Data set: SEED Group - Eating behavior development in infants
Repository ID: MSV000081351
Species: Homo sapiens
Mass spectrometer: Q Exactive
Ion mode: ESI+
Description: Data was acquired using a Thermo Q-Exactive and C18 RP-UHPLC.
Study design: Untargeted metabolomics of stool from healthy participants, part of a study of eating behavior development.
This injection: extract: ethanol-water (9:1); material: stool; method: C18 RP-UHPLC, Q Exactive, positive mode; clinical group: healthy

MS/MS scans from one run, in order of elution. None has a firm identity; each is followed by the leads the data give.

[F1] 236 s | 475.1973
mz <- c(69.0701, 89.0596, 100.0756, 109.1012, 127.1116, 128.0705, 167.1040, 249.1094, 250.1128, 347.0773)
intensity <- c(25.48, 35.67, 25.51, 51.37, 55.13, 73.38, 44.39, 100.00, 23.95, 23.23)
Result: By mass alone: 127.1116 C8H15O+, 109.1012 C8H13+, 89.0596 C4H9O2+, 69.0701 C5H9+. Often a marker: 89.0596 (polyethylene glycol unit); isomers are possible.

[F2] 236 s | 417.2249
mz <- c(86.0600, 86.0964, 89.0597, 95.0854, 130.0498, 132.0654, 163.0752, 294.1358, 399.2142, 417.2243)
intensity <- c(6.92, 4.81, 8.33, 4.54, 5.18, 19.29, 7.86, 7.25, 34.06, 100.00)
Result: Losses from the precursor: H2O to 399.2142. By mass alone: 132.0654 C5H10NO3+, 130.0498 C5H8NO3+, 89.0597 C4H9O2+, 86.0964 C5H12N+, 86.0600 C4H8NO+. Often a marker: 89.0597 (polyethylene glycol unit); isomers are possible.

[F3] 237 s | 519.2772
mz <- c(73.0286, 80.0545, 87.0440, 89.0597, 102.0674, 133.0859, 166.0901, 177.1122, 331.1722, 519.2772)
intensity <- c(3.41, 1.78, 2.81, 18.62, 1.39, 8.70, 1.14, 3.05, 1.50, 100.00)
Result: Likely formula C23H44O11 ([M+Na]+, ion C23H44NaO11+). This ion alone may not settle the call.
